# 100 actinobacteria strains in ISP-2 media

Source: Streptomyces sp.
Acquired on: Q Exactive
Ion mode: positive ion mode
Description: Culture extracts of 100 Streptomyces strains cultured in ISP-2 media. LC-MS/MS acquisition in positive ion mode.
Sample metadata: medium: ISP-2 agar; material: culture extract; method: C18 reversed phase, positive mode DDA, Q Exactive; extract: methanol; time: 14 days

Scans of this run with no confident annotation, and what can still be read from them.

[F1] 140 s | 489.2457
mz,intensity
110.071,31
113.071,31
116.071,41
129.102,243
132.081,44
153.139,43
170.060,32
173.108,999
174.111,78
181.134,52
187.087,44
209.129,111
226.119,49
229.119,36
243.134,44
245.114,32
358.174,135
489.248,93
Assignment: Likely formula C23H32N6O6 ([M+H]+, ion C23H33N6O6+).
Peaks: m/z 116.071 C5H10NO2+ | m/z 129.102 C6H13N2O+ | m/z 132.081 C9H10N+ | m/z 153.139 C9H17N2+ | m/z 173.108 C11H13N2+ | m/z 181.134 C10H17N2O+ | m/z 187.087 C11H11N2O+ | m/z 209.129 C11H17N2O2+ | m/z 226.119 C10H16N3O3+ | m/z 358.174 C14H24N5O6+ | m/z 489.248 C23H33N6O6+ (precursor)

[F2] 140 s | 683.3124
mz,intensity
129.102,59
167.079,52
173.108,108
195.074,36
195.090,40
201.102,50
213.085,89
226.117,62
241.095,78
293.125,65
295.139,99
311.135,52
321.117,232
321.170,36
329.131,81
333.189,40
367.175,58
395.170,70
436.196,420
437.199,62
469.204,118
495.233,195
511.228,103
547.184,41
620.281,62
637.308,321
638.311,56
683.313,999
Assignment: Losses from the precursor: CH2O2 to 637.308. Low-mass fragments fit 173.108 C11H13N2+, 129.102 C6H13N2O+. No formula scored well. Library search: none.

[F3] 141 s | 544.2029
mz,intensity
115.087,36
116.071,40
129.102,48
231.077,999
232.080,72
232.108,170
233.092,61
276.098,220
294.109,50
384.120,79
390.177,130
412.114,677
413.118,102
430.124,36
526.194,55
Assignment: No formula scored well. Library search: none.

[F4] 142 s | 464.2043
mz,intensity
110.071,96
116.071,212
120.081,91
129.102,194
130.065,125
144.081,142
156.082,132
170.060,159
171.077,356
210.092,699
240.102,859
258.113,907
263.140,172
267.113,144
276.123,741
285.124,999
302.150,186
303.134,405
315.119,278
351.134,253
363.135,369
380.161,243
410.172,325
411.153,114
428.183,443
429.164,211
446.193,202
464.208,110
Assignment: Likely formula C22H29N3O8 ([M+H]+, ion C22H30N3O8+).
Peaks: m/z 110.071 C5H8N3+ | m/z 116.071 C5H10NO2+ | m/z 120.081 C8H10N+ | m/z 129.102 C6H13N2O+ | m/z 130.065 C9H8N+ | m/z 144.081 C10H10N+ | m/z 156.082 C11H10N+ | m/z 170.060 C11H8NO+ | m/z 171.077 C7H11N2O3+ | m/z 210.092 C14H12NO+ | m/z 240.102 C15H14NO2+ | m/z 258.113 C15H16NO3+ | m/z 263.140 C14H19N2O3+ | m/z 267.113 C16H15N2O2+ | m/z 276.123 C15H18NO4+ | m/z 285.124 C16H17N2O3+ | m/z 302.150 C16H20N3O3+ | m/z 303.134 C16H19N2O4+ | m/z 315.119 C13H19N2O7+ | m/z 351.134 C20H19N2O4+ | m/z 363.135 C21H19N2O4+ | m/z 380.161 C21H22N3O4+ loss of CH8O4 | m/z 410.172 C22H24N3O5+ loss of 3 H2O | m/z 411.153 C22H23N2O6+ loss of 2 H2O + NH3 | m/z 428.183 C22H26N3O6+ loss of 2 H2O | m/z 429.164 C22H25N2O7+ loss of H2O + NH3 | m/z 446.193 C22H28N3O7+ loss of H2O | m/z 464.208 C22H30N3O8+ (precursor)

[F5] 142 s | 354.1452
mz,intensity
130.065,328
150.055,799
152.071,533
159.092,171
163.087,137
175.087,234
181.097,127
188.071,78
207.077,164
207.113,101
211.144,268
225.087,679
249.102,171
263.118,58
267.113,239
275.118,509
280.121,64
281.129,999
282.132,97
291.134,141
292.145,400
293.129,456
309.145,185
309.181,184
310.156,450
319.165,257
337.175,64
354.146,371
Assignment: [M+H]+ of C19H19N3O4; a weak lead is Cc1ncc(CO)c(C2NC(C(=O)O)Cc3c2[nH]c2ccccc32)c1O or something close to it.
Ranked candidates for C19H19N3O4 [M+H]+: Cc1ncc(CO)c(C2NC(C(=O)O)Cc3c2[nH]c2ccccc32)c1O (0.40) | Cc1ncc(CO)c(C=NC(Cc2c[nH]c3ccccc23)C(=O)O)c1O (0.05) | O=C(O)C1=CC(=CC=NC(Cc2c[nH]c3ccccc23)C(=O)O)CCN1 (0.04) | something else (0.51)
Peaks: m/z 130.065 C9H8N+ | m/z 150.055 C8H8NO2+ | m/z 152.071 C8H10NO2+ | m/z 159.092 C10H11N2+ | m/z 163.087 C9H11N2O+ | m/z 175.087 C10H11N2O+ | m/z 181.097 C9H13N2O2+ | m/z 188.071 C11H10NO2+ | m/z 207.077 C10H11N2O3+ | m/z 207.113 C11H15N2O2+ | m/z 225.087 C10H13N2O4+ | m/z 249.102 C16H13N2O+ | m/z 263.118 C17H15N2O+ loss of C2H5NO3 | m/z 267.113 C16H15N2O2+ loss of C3H5NO2 | m/z 275.118 C18H15N2O+ loss of CH5NO3 | m/z 281.129 C17H17N2O2+ loss of C2H3NO2 | m/z 292.145 C18H18N3O+ loss of CH2O3 | m/z 293.129 C18H17N2O2+ loss of CH3NO2 | m/z 310.156 C18H20N3O2+ loss of CO2 | m/z 354.146 C19H20N3O4+ (precursor)

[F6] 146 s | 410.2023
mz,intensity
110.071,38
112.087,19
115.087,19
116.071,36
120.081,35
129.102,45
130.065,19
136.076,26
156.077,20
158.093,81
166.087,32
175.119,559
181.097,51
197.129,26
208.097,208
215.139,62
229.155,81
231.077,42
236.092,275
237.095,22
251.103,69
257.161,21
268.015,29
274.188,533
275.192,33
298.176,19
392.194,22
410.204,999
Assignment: Low-mass fragments fit 129.102 C6H13N2O+, 120.081 C8H10N+, 116.071 C5H10NO2+. Ranked ion formulas (unconfirmed): C18H28N5O6+ 0.11. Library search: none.

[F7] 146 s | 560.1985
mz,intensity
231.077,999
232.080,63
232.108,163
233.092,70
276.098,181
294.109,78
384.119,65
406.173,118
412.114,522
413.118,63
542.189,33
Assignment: No formula scored well. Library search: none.

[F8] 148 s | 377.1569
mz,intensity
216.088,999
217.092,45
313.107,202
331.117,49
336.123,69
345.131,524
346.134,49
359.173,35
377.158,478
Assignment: Best ion formula, uncertain: C16H21N6O5+.
Ranked candidates for C16H20N6O5 [M+H]+: COC(=O)NC(CCc1c(C)nc2n(C)c3nc[nH]c3c(=O)n12)C(=O)OC (0.49) | something else (0.51)
Peaks: m/z 216.088 C10H10N5O+ | m/z 345.131 C15H17N6O4+ loss of CH4O | m/z 377.158 C16H21N6O5+ (precursor)

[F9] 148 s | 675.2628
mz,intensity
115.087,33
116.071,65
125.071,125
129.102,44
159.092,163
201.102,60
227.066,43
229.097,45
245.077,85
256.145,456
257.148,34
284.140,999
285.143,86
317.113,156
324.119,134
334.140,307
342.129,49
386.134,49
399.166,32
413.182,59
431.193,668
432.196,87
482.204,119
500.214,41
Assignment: Best ion formula, uncertain: C30H39N6O12+. This ion alone may not settle the call.
Peaks: m/z 116.071 C5H10NO2+ | m/z 125.071 C6H9N2O+ | m/z 129.102 C6H13N2O+ | m/z 159.092 C10H11N2+ | m/z 201.102 C12H13N2O+ | m/z 227.066 C9H11N2O5+ | m/z 229.097 C13H13N2O2+ | m/z 256.145 C15H18N3O+ | m/z 284.140 C16H18N3O2+ | m/z 324.119 C14H18N3O6+ | m/z 334.140 C16H20N3O5+ | m/z 386.134 C19H20N3O6+

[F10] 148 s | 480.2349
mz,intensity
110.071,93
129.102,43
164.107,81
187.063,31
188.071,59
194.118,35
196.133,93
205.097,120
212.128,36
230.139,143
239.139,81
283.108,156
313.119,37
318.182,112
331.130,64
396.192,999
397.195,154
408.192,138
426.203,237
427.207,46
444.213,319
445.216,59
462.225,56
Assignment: Losses from the precursor: 2 H2O to 444.213, 3 H2O to 426.203, C6H10O5 to 318.182. Low-mass fragments fit 164.107 C10H14NO+. No formula scored well. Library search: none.

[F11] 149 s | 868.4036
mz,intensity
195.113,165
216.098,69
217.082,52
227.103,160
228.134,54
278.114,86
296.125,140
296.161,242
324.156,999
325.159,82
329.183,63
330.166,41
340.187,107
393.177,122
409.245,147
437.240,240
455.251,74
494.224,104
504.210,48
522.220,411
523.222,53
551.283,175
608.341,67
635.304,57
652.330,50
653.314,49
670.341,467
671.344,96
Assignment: Best ion formula, uncertain: C37H58N9O15+. A better scan would help confirm this.
Peaks: m/z 195.113 C10H15N2O2+ | m/z 217.082 C8H13N2O5+ | m/z 228.134 C10H18N3O3+

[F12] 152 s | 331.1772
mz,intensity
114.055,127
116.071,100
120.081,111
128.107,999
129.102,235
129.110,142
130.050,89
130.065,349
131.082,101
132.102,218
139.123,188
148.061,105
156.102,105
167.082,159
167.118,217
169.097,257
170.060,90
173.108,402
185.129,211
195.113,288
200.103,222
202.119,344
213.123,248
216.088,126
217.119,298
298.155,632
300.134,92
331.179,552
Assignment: Low-mass fragments fit 173.108 C11H13N2+, 167.118 C9H15N2O+, 156.102 C8H14NO2+, 139.123 C8H15N2+, 132.102 C6H14NO2+, 131.082 C5H11N2O2+, 130.065 C9H8N+, 130.050 C5H8NO3+, 129.102 C6H13N2O+, 128.107 C7H14NO+, 120.081 C8H10N+, 116.071 C5H10NO2+, 114.055 C5H8NO2+. Ranked ion formulas (unconfirmed): C17H23N4O3+ 0.16. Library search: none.

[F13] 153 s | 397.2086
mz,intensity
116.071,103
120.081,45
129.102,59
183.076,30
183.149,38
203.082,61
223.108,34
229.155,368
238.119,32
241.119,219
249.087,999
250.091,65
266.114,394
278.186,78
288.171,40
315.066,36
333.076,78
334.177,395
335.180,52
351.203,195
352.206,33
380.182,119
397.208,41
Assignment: Likely formula C18H28N4O6 ([M+H]+, ion C18H29N4O6+).
Peaks: m/z 116.071 C5H10NO2+ | m/z 120.081 C8H10N+ | m/z 129.102 C6H13N2O+ | m/z 203.082 C11H11N2O2+ | m/z 229.155 C11H21N2O3+ | m/z 241.119 C11H17N2O4+ | m/z 249.087 C12H13N2O4+ | m/z 266.114 C12H16N3O4+ | m/z 278.186 C15H24N3O2+ | m/z 288.171 C16H22N3O2+ | m/z 334.177 C17H24N3O4+ loss of CH5NO2 | m/z 351.203 C17H27N4O4+ loss of CH2O2 | m/z 380.182 C18H26N3O6+ loss of NH3 | m/z 397.208 C18H29N4O6+ (precursor)

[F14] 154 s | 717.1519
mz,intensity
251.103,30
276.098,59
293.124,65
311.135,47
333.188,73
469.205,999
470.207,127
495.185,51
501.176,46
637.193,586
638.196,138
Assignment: Losses from the precursor: SO3 to 637.193. No formula scored well. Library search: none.

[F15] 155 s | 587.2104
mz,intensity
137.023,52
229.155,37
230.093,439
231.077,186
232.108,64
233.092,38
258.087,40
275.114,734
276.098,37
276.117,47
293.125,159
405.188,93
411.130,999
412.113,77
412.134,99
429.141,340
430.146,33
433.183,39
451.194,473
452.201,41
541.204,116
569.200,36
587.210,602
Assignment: Best ion formula, uncertain: C26H31N6O10+.
Ranked candidates for C26H32N6O11 [M+H-H2O]+: Mirubactin, NC(N)=NCCCC(NC(=O)c1cccc(O)c1O)C(=O)NC(CCCN(C=O)OC(=O)c1cccc(O)c1O)C(=O)O (0.15) | something else (0.85)
Peaks: m/z 137.023 C7H5O3+ | m/z 230.093 C12H12N3O2+ | m/z 231.077 C12H11N2O3+ | m/z 232.108 C12H14N3O2+ | m/z 412.113 C20H18N3O7+ | m/z 429.141 C20H21N4O7+ | m/z 541.204 C25H29N6O8+ loss of CH2O2 | m/z 587.210 C26H31N6O10+ (precursor)

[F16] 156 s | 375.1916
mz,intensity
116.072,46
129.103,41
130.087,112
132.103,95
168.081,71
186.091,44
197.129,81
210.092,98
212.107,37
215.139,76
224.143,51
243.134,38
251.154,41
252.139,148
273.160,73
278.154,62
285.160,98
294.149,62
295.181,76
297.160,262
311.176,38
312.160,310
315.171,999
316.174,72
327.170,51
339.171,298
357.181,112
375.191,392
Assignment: Likely formula C20H26N2O5 ([M+H]+, ion C20H27N2O5+).
Peaks: m/z 116.072 C5H10NO2+ | m/z 132.103 C6H14NO2+ | m/z 168.081 C12H10N+ | m/z 186.091 C12H12NO+ | m/z 197.129 C10H17N2O2+ | m/z 210.092 C14H12NO+ | m/z 215.139 C10H19N2O3+ | m/z 224.143 C16H18N+ | m/z 251.154 C17H19N2+ | m/z 252.139 C17H18NO+ | m/z 273.160 C16H21N2O2+ | m/z 278.154 C19H20NO+ loss of CH7NO4 | m/z 285.160 C17H21N2O2+ loss of C3H6O3 | m/z 294.149 C19H20NO2+ loss of CH7NO3 | m/z 295.181 C19H23N2O+ loss of CH4O4 | m/z 297.160 C18H21N2O2+ loss of C2H6O3 | m/z 312.160 C19H22NO3+ loss of CH5NO2 | m/z 315.171 C18H23N2O3+ loss of C2H4O2 | m/z 327.170 C19H23N2O3+ loss of CH4O2 | m/z 339.171 C20H23N2O3+ loss of 2 H2O | m/z 357.181 C20H25N2O4+ loss of H2O | m/z 375.191 C20H27N2O5+ (precursor)

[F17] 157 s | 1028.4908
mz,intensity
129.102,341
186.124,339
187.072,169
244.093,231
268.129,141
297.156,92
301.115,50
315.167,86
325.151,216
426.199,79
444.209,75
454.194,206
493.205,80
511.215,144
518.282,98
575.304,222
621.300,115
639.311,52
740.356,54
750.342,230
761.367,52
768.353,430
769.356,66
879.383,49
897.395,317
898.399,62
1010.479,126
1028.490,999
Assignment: Losses from the precursor: H2O to 1010.479. Low-mass fragments fit 129.102 C6H13N2O+. No formula scored well. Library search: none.

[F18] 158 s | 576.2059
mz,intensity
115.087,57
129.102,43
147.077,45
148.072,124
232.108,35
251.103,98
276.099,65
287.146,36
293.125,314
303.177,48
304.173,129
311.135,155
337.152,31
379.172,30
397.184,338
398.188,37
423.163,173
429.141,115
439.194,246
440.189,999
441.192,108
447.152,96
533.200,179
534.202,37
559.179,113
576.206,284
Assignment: Likely formula C27H31N5O8 ([M+Na]+, ion C27H31N5NaO8+). This ion alone may not settle the call.
Peaks: m/z 115.087 C5H11N2O+ | m/z 129.102 C6H13N2O+ | m/z 147.077 C5H11N2O3+ | m/z 148.072 C4H10N3O3+ | m/z 423.163 C20H24N4NaO5+ | m/z 439.194 C21H28N4NaO5+ | m/z 440.189 C20H27N5NaO5+ | m/z 533.200 C26H30N4NaO7+ loss of HNCO | m/z 559.179 C27H28N4NaO8+ loss of NH3 | m/z 576.206 C27H31N5NaO8+ (precursor)

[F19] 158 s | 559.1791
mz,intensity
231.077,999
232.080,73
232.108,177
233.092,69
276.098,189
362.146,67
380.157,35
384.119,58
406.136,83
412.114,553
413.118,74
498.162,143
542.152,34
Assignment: Best ion formula, uncertain: C27H28N4NaO8+. This ion alone may not settle the call.
Peaks: m/z 231.077 C12H11N2O3+ | m/z 232.108 C12H14N3O2+ | m/z 233.092 C12H13N2O3+ | m/z 362.146 C19H21N3NaO3+ | m/z 406.136 C20H21N3NaO5+ | m/z 498.162 C26H25N3NaO6+ loss of CH3NO2
